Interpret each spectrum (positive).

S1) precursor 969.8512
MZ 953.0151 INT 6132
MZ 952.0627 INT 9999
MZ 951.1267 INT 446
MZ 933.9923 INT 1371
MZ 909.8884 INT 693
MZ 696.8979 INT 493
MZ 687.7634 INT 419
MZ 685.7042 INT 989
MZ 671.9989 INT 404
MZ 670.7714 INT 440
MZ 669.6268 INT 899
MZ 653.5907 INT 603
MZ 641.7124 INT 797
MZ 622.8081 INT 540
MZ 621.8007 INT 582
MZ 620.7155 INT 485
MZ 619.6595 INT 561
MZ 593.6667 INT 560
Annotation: Tentative composition C61H113N2O6+. Another ion of the same compound would help confirm this. Much of the strong signal is not assigned to this ion. RT 71.0 min.

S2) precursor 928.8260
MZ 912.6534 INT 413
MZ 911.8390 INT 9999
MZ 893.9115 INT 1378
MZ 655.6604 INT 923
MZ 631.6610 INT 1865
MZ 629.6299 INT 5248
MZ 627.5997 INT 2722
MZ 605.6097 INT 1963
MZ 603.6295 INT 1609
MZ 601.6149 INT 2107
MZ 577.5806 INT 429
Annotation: Composition C59H110NO6+; not identified further. A better scan would help confirm this. RT 71.0 min.

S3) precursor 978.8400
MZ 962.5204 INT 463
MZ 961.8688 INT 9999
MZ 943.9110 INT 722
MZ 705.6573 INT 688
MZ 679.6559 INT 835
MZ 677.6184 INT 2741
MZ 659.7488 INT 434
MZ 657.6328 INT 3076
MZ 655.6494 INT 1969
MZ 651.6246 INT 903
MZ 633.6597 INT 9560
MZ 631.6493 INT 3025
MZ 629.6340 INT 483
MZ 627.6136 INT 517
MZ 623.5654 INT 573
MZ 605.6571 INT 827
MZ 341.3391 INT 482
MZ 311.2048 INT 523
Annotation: Tentative composition C63H112NO6+. RT 71.0 min.

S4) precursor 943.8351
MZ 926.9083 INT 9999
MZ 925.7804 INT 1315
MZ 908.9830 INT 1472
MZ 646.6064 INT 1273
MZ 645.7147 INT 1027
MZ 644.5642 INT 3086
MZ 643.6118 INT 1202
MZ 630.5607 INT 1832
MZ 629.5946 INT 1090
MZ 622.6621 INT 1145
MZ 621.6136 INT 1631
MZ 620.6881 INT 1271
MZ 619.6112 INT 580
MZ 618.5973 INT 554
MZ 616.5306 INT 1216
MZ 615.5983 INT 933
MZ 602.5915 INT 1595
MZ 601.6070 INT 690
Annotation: Tentative composition C59H111N2O6+. Another ion of the same compound would help confirm this. RT 71.0 min.

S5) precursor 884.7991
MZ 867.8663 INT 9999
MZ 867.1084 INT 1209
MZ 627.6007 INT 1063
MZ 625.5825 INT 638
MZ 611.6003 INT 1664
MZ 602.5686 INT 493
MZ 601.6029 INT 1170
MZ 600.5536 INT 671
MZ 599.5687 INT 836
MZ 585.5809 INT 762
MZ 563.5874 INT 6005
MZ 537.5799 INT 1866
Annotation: Tentative composition C57H106NO5+. A better scan would help confirm this. RT 71.0 min.

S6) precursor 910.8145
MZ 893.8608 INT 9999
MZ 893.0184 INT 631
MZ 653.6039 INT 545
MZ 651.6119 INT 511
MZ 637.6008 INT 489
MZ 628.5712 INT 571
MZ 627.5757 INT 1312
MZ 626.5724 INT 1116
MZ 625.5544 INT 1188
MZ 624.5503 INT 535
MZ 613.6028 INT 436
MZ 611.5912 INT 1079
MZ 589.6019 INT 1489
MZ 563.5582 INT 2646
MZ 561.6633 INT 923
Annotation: Tentative composition C59H108NO5+. A better scan would help confirm this. RT 71.1 min.

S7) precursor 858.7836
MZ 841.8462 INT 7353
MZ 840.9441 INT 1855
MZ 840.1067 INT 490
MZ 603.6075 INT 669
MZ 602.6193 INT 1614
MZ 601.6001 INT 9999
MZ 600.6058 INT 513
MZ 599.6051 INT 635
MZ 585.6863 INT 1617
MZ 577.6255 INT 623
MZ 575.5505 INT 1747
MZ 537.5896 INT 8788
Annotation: Tentative composition C55H104NO5+. A better scan would help confirm this. RT 71.1 min.

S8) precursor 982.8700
MZ 965.8749 INT 9999 "C63H115NO5+•"
MZ 947.9052 INT 410
MZ 683.6594 INT 1410
MZ 682.6491 INT 1083 "C46H84NO2+"
MZ 681.6334 INT 508 "C43H85O5+"
MZ 655.6115 INT 462
MZ 633.6393 INT 480
MZ 605.5874 INT 488
MZ 604.5656 INT 497 "C39H74NO3+"
Annotation: Tentative composition C63H116NO6+. Likely class: Glycerolipids. RT 71.1 min.

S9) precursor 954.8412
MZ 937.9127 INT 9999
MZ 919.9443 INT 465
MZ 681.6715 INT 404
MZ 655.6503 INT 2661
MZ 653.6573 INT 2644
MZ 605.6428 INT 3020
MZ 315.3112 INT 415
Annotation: Tentative composition C61H112NO6+. Much of the strong signal is not assigned to this ion. RT 71.2 min.

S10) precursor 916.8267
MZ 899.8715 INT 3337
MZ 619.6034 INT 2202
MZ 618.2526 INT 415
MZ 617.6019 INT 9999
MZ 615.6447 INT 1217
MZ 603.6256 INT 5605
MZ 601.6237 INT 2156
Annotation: Composition C58H110NO6+; not identified further. A better scan would help confirm this. RT 71.2 min.

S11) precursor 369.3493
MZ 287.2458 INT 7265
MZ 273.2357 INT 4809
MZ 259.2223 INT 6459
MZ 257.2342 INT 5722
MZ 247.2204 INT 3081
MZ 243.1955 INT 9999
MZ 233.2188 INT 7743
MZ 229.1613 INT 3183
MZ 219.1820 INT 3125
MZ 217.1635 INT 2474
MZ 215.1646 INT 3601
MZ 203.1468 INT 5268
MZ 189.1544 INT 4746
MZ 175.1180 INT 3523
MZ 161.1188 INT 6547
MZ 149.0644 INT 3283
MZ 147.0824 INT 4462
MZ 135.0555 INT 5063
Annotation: Composition C27H45+; not identified further. A better scan would help confirm this. Much of the strong signal is not assigned to this ion. RT 71.2 min.

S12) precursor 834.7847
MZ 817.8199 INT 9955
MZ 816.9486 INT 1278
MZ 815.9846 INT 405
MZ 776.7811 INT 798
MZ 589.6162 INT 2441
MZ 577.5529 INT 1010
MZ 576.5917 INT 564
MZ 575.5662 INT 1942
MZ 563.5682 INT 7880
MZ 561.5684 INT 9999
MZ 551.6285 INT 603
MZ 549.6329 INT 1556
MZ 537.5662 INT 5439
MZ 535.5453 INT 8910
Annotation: Tentative composition C53H104NO5+. RT 71.2 min.

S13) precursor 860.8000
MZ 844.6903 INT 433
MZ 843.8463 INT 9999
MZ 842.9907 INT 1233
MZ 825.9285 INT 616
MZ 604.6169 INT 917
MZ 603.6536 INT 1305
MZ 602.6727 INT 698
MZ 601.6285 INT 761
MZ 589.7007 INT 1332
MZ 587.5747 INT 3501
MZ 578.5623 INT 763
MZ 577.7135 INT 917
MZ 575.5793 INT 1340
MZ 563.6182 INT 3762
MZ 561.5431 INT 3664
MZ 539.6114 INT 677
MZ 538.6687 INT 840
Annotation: Tentative composition C55H106NO5+. A better scan would help confirm this. RT 71.2 min.

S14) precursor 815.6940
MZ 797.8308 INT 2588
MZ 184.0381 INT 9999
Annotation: Composition C47H96N2O6P+; not identified further. RT 71.3 min.

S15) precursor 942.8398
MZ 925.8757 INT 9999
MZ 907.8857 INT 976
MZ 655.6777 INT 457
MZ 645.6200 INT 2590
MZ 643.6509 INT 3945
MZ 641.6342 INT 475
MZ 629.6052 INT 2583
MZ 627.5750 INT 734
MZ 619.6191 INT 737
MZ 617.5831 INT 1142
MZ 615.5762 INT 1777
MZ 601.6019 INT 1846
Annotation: Tentative composition C60H112NO6+. RT 71.3 min.

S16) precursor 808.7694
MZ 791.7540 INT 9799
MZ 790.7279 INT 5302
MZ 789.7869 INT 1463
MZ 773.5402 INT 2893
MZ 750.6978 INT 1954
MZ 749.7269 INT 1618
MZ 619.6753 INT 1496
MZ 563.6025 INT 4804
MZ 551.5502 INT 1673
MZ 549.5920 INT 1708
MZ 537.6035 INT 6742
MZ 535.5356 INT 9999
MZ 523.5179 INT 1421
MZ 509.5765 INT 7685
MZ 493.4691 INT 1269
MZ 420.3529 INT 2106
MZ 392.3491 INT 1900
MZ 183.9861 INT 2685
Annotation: Tentative composition C51H102NO5+. RT 71.3 min.

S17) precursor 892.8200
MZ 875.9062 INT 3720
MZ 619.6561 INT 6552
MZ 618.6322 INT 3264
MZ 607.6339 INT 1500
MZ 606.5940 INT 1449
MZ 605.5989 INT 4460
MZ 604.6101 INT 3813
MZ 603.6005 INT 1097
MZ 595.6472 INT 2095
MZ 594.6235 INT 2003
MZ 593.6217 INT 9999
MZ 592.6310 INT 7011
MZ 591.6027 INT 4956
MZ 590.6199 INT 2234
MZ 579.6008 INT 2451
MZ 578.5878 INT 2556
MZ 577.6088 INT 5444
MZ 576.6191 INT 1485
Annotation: Composition C56H108NO6+; not identified further. What was isolated is the M+2 isotope of that ion. RT 71.3 min.

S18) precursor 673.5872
MZ 673.5887 INT 9999 "C47H77O2+ (precursor)"
MZ 465.3709 INT 591 "C32H49O2+"
MZ 411.3241 INT 638 "C28H43O2+"
MZ 397.3088 INT 676 "C27H41O2+"
MZ 385.3088 INT 587 "C26H41O2+"
MZ 357.2773 INT 477 "C24H37O2+"
MZ 343.2618 INT 531 "C23H35O2+"
MZ 163.1473 INT 504 "C12H19+"
MZ 161.1316 INT 458 "C12H17+"
MZ 149.1318 INT 674 "C11H17+"
MZ 147.1161 INT 520 "C11H15+"
MZ 135.1163 INT 735 "C10H15+"
MZ 133.1007 INT 458 "C10H13+"
MZ 123.1163 INT 697 "C9H15+"
MZ 121.1007 INT 629 "C9H13+"
MZ 109.1008 INT 1025 "C8H13+"
MZ 107.0852 INT 542 "C8H11+"
MZ 95.0852 INT 1210 "C7H11+"
Annotation: Tentative composition C47H77O2+. RT 71.3 min.

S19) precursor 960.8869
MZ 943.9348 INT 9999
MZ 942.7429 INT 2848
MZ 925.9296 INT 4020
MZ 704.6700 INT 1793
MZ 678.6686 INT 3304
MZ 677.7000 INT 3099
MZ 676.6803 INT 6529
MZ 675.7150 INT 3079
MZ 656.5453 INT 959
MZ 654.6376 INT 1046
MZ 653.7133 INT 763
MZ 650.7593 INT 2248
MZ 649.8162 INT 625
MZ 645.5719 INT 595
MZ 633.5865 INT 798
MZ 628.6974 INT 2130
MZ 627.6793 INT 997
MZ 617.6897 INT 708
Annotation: Tentative composition C61H118NO6+. RT 71.4 min.

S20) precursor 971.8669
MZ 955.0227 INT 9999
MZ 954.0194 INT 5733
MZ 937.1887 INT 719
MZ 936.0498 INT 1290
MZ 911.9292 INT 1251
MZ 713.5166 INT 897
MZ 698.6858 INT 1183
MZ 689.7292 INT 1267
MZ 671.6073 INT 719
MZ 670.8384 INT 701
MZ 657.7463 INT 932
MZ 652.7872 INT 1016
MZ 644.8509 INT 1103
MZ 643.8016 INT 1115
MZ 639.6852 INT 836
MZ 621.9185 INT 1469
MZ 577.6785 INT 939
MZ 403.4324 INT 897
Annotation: Tentative composition C61H115N2O6+. Another ion of the same compound would help confirm this. Much of the strong signal is not assigned to this ion. RT 71.5 min.

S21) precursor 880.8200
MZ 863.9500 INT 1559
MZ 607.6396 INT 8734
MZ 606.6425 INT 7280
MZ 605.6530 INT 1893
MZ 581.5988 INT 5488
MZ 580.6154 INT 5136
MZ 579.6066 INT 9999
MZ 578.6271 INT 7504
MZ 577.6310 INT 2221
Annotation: Tentative composition C55H108NO6+. What was isolated is the M+2 isotope of that ion. RT 71.6 min.

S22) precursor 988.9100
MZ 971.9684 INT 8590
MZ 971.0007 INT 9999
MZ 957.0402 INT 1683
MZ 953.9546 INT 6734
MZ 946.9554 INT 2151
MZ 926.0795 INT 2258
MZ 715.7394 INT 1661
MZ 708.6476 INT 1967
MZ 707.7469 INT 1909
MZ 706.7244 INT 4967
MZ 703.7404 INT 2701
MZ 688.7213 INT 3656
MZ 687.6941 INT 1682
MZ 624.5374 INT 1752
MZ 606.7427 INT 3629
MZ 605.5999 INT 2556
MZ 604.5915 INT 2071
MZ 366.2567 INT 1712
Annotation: Tentative composition C63H120NO6+. What was isolated is the M+2 isotope of that ion. RT 71.6 min.

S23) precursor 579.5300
MZ 579.5289 INT 1201 "C37H71O4+ (precursor)"
MZ 137.1318 INT 1122 "C10H17+"
MZ 123.1163 INT 2917 "C9H15+"
MZ 121.1007 INT 404 "C9H13+"
MZ 111.1164 INT 1210 "C8H15+"
MZ 110.1040 INT 431
MZ 109.1008 INT 6064 "C8H13+"
MZ 97.1008 INT 3149 "C7H13+"
MZ 96.0885 INT 592
MZ 95.0852 INT 9999 "C7H11+"
Annotation: Tentative composition C37H71O4+. RT 71.6 min.

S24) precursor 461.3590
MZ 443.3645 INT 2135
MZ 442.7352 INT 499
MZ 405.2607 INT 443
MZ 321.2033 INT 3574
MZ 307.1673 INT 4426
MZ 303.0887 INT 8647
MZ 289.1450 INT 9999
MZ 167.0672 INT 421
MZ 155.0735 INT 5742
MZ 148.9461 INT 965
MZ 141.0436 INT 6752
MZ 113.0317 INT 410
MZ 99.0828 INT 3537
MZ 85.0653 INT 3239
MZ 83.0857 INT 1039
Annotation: Tentative composition C29H49O4+. A better scan would help confirm this. Much of the strong signal is not assigned to this ion. RT 71.7 min.

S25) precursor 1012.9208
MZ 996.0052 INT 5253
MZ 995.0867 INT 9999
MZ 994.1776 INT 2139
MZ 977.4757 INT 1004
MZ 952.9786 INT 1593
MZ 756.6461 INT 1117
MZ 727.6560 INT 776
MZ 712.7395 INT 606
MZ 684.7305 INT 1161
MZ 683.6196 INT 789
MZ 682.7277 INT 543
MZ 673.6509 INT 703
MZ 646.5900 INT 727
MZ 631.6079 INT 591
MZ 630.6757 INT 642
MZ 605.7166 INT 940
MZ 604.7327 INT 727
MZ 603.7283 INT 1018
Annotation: Tentative composition C65H122NO6+. RT 71.7 min.

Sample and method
Source: Mus musculus
Mass spectrometer: LTQ Orbitrap Velos
Sample metadata: material: lung; method: lipidomics LC-MS/MS positive mode, LTQ Orbitrap Velos; time: 4 days
Data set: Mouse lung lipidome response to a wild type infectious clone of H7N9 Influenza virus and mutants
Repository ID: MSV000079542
